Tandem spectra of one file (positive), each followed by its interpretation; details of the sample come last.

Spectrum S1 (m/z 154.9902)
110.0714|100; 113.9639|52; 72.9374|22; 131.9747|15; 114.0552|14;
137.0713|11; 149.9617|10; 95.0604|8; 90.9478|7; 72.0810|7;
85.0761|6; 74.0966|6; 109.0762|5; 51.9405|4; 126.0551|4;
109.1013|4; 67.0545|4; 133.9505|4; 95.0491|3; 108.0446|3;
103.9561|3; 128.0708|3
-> Likely inorganic or metal-containing ion. Retention time: 0.2 min.

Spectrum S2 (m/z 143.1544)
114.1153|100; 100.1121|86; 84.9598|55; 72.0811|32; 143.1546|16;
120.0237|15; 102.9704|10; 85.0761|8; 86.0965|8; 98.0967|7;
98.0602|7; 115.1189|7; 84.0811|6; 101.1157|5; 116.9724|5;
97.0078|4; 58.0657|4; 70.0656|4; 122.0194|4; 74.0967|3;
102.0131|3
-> C8H19N2+; most likely C8H18N2 as [M+H]+. No structure assigned. Retention time: 0.2 min.
Fragment ions: 72.0811 = C4H10N+ (C4H9N lost); 84.0811 = C5H10N+ (C3H9N lost); 85.0761 = C4H9N2+ (C4H10 lost); 86.0965 = C5H12N+ (C3H7N lost); 98.0967 = C6H12N+ (C2H7N lost); 100.1121 = C6H14N+ (C2H5N lost); 143.1546 = C8H19N2+ (precursor)

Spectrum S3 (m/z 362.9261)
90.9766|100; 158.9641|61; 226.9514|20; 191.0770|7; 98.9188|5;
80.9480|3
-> Reads as salt cluster ion (C5H5O10Na6+). Retention time: 0.2 min.

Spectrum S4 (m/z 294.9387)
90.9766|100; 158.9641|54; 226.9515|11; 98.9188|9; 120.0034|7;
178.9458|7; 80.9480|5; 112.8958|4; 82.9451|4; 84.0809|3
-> Likely inorganic or metal-containing ion. Retention time: 0.2 min.

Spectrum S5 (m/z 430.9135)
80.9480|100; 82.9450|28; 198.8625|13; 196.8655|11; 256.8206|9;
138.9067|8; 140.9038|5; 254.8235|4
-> Likely inorganic or metal-containing ion. Retention time: 0.2 min.

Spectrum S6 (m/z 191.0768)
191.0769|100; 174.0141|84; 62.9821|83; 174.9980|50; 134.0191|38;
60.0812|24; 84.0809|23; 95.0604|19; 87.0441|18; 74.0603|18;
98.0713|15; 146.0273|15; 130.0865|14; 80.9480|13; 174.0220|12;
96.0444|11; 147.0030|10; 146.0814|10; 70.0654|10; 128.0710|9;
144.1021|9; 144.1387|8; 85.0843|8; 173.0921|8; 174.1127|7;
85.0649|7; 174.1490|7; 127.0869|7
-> No confident match or formula. Retention time: 0.2 min.

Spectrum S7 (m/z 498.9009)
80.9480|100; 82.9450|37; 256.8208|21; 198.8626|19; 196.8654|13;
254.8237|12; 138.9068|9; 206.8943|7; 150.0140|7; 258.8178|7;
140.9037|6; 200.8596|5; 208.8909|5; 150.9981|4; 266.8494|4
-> Likely inorganic or metal-containing ion. Retention time: 0.2 min.

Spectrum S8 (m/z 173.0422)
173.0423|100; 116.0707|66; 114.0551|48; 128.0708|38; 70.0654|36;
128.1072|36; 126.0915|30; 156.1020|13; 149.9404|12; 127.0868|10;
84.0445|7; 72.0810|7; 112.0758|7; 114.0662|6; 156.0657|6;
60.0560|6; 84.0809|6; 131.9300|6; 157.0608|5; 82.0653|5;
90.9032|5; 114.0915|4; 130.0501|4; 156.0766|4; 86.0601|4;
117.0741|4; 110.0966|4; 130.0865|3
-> No confident match or formula. Retention time: 0.2 min.

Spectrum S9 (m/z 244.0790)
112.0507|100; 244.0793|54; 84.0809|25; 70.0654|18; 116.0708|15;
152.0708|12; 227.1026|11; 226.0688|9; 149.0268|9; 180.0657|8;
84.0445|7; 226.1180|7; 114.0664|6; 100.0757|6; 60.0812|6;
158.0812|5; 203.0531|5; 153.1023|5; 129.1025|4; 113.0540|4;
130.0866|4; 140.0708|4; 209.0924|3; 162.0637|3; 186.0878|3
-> Ion formula C8H15NNaO6+; adduct and structure open. Another ion of the same compound would help confirm this. Retention time: 0.3 min.

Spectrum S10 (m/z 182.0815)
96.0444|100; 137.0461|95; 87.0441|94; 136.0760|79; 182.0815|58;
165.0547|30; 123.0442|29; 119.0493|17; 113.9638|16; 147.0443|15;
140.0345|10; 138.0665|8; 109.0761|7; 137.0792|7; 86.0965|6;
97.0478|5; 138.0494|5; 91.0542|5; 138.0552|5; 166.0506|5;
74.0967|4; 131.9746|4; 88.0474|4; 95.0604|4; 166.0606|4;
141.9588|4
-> Tentatively Tyrosine, NC(Cc1ccc(O)cc1)C(=O)O or a related isomer (C9H11NO3, [M+H]+). Retention time: 0.3 min.
Fragment ions: 87.0441 = C4H7O2+ (C5H5NO lost); 91.0542 = C7H7+ (C2H5NO3 lost); 96.0444 = C5H6NO+ (C4H6O2 lost); 119.0493 = C8H7O+ (CH5NO2 lost); 123.0442 = C7H7O2+ (C2H5NO lost); 136.0760 = C8H10NO+ (CH2O2 lost); 138.0552 = C7H8NO2+ (C2H4O lost); 140.0345 = C6H6NO3+ (C3H6 lost); 147.0443 = C9H7O2+ (H2O + NH3 lost); 165.0547 = C9H9O3+ (NH3 lost); 166.0506 = C8H8NO3+ (CH4 lost); 182.0815 = C9H12NO3+ (precursor)
Ranked candidates for C9H11NO3 [M+H]+: Tyrosine, NC(Cc1ccc(O)cc1)C(=O)O 0.48; something else 0.52

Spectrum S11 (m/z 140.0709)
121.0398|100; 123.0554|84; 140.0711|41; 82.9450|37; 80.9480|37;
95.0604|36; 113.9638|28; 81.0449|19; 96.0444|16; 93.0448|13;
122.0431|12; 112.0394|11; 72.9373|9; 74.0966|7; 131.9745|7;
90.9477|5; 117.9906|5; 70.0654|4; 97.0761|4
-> Losses from the precursor: C2H4 to 112.0394. Fragments with one fitting formula: 112.0394 C5H6NO2+, 96.0444 C5H6NO+, 95.0604 C5H7N2+, 93.0448 C5H5N2+, 81.0449 C4H5N2+, 74.0966 C4H12N+. Retention time: 0.3 min.

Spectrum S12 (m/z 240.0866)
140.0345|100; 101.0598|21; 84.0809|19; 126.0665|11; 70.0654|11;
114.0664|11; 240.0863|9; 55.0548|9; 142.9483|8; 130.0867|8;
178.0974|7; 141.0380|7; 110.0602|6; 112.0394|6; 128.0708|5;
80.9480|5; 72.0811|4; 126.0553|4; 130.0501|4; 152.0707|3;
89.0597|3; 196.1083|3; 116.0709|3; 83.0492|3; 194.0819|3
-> Best ion formula, uncertain: C11H14NO5+. Retention time: 0.3 min.
Fragment ions: 55.0548 = C4H7+; 70.0654 = C4H8N+; 72.0811 = C4H10N+; 84.0809 = C5H10N+; 101.0598 = C5H9O2+; 110.0602 = C6H8NO+; 112.0394 = C5H6NO2+; 126.0553 = C6H8NO2+; 128.0708 = C6H10NO2+; 140.0345 = C6H6NO3+; 240.0863 = C11H14NO5+ (precursor)

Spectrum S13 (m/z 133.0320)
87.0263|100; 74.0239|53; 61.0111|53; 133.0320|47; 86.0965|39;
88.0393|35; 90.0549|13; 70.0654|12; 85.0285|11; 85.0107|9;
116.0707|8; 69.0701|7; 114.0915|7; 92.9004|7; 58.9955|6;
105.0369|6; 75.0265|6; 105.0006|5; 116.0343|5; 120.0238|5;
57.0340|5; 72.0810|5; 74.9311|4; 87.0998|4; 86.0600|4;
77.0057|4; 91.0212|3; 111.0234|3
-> Losses from the precursor: CH2O2 to 87.0263, CH4S to 85.0285. Fragments with one fitting formula: 85.0285 C4H5O2+, 69.0701 C5H9+. Retention time: 0.3 min.

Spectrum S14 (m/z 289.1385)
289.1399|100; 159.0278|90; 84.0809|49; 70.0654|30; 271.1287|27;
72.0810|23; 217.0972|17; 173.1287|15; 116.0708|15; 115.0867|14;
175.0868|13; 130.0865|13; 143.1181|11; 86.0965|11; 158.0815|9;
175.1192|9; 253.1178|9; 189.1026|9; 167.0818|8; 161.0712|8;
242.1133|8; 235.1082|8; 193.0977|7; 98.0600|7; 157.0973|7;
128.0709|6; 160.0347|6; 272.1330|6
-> Best ion formula, uncertain: C12H21N2O6+. This scan alone may not settle the call. Retention time: 0.3 min.
Fragment ions: 70.0654 = C4H8N+; 72.0810 = C4H10N+; 84.0809 = C5H10N+; 86.0965 = C5H12N+; 98.0600 = C5H8NO+; 115.0867 = C5H11N2O+; 116.0708 = C5H10NO2+; 128.0709 = C6H10NO2+; 130.0865 = C6H12NO2+; 143.1181 = C7H15N2O+; 157.0973 = C7H13N2O2+; 158.0815 = C7H12NO3+; 161.0712 = C9H9N2O+; 167.0818 = C8H11N2O2+; 173.1287 = C8H17N2O2+; 175.0868 = C10H11N2O+; 189.1026 = C11H13N2O+; 193.0977 = C10H13N2O2+ (C2H8O4 lost); 217.0972 = C12H13N2O2+ (H8O4 lost); 235.1082 = C12H15N2O3+ (3 H2O lost); 253.1178 = C12H17N2O4+ (2 H2O lost); 271.1287 = C12H19N2O5+ (H2O lost); 289.1399 = C12H21N2O6+ (precursor)

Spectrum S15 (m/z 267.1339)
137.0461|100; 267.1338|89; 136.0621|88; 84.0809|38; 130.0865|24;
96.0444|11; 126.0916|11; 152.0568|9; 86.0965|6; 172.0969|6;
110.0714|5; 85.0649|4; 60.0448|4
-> Ion formula C13H19N2O4+; adduct and structure open. This scan alone may not settle the call. Retention time: 0.3 min.

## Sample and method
Organism: Mus musculus
Mass spectrometer: Q Exactive
Material: feces
Project: Mono-Colonized GF Reporter Mice
